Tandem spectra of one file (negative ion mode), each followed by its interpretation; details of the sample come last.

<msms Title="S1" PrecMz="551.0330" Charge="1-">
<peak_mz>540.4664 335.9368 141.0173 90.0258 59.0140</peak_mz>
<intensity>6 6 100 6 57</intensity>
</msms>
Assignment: Reads as salt cluster ion (C14H21O14Na6-). A better scan would help confirm this. Retention time: 9.4 min. Energy setting: 77.

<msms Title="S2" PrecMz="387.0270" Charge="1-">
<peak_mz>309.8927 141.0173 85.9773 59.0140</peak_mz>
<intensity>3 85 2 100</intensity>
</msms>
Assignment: Reads as salt cluster ion (C10H15O10Na4-). A better scan would help confirm this. Retention time: 9.4 min. Energy setting: 77.

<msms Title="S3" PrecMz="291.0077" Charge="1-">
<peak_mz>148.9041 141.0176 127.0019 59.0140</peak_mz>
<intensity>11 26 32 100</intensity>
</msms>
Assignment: Composition C7H14Cl2N2O4P-; not identified further. A better scan would help confirm this. Retention time: 9.5 min. Energy setting: 77.

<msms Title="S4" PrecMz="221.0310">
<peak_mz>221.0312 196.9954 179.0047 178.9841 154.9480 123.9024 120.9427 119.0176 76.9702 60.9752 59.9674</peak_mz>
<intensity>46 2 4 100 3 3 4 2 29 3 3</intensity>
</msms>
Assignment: Likely inorganic or metal-containing ion. Retention time: 9.4 min. Energy setting: 77.

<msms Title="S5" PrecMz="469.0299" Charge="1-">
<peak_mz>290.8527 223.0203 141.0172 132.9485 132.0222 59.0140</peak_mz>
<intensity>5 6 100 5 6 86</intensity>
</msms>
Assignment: Reads as salt cluster ion (C12H18O12Na5-). Retention time: 9.4 min. Energy setting: 77.

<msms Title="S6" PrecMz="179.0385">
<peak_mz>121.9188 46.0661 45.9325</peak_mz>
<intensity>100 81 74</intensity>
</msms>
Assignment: Best ion formula, uncertain: C6H11O4S-. A better scan would help confirm this. Much of the strong signal is not assigned to this ion. Retention time: 9.4 min. Energy setting: 77.

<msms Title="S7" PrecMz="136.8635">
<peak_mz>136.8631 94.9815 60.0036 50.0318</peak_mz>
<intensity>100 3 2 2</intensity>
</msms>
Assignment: Likely inorganic or metal-containing ion. A better scan would help confirm this. Retention time: 9.4 min. Energy setting: 77.

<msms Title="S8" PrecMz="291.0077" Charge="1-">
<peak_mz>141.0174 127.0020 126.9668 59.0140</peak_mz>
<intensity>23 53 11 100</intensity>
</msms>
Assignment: Composition C7H14Cl2N2O4P-; not identified further. A better scan would help confirm this. Retention time: 9.4 min. Energy setting: 77.

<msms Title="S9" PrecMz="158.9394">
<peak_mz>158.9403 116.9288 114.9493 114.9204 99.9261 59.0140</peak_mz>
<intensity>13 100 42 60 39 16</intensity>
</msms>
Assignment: Likely inorganic or metal-containing ion. Retention time: 9.4 min. Energy setting: 77.

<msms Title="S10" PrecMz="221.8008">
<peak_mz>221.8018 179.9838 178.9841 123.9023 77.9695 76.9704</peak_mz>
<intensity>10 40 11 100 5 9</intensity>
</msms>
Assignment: Likely inorganic or metal-containing ion. Retention time: 9.4 min. Energy setting: 77.

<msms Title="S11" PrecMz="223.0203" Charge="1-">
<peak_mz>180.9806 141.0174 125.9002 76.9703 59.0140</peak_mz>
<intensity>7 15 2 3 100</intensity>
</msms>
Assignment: Reads as salt cluster ion (C6H9O6Na2-). Retention time: 9.4 min. Energy setting: 77.

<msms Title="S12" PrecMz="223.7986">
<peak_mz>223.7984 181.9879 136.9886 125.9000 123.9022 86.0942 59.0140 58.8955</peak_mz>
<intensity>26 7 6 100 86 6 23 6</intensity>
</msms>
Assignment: Likely inorganic or metal-containing ion. Retention time: 9.4 min. Energy setting: 77.

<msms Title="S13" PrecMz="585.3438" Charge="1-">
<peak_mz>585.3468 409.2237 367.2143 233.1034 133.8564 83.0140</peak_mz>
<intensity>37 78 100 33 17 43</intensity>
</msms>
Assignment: Likely Cc1cc(CCC(=O)OCCOCCOCCOC(=O)CCc2cc(C)c(O)c(C(C)(C)C)c2)cc(C(C)(C)C)c1O or a close isomer (C34H50O8, [M-H]-). Class: Benzene and substituted derivatives. Retention time: 9.4 min. Energy setting: 77.
Candidates for C34H50O8 [M-H]-, with the chance of each: 0.22 Cc1cc(CCC(=O)OCCOCCOCCOC(=O)CCc2cc(C)c(O)c(C(C)(C)C)c2)cc(C(C)(C)C)c1O; 0.09 CCCCc1cc(CCC(=O)OCCOCCOCCOC(=O)CCc2cc(C)c(O)c(CCCC)c2)cc(C)c1O; 0.06 CCC(C)c1cc(CCC(=O)OCCOCCOCCOC(=O)CCc2cc(C)c(O)c(C(C)CC)c2)cc(C)c1O; 0.63 not listed
Assigned peaks: m/z 585.3468 precursor; m/z 409.2237 C22H33O7-; m/z 367.2143 C20H31O6-; m/z 233.1034 C10H17O6-; m/z 83.0140 C4H3O2-

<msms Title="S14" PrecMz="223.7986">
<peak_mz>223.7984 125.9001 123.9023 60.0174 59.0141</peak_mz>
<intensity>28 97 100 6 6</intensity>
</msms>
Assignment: Likely inorganic or metal-containing ion. A better scan would help confirm this. Retention time: 9.5 min. Energy setting: 77.

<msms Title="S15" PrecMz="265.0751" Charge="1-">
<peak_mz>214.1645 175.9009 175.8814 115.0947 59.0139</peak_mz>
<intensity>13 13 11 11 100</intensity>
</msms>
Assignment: Best ion formula, uncertain: C10H17O6S-. A better scan would help confirm this. Retention time: 9.5 min. Energy setting: 77.
Assigned peaks: m/z 59.0139 C2H3O2-

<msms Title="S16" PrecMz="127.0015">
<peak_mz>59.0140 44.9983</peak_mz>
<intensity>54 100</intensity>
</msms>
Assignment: Reads as salt cluster ion (C3H4O4Na-). Retention time: 9.4 min. Energy setting: 77.

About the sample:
Mass spectrometer: Thermo Orbitrap Exploris 240
Run type: pooled QC
This injection: material: Bacterial cells
Data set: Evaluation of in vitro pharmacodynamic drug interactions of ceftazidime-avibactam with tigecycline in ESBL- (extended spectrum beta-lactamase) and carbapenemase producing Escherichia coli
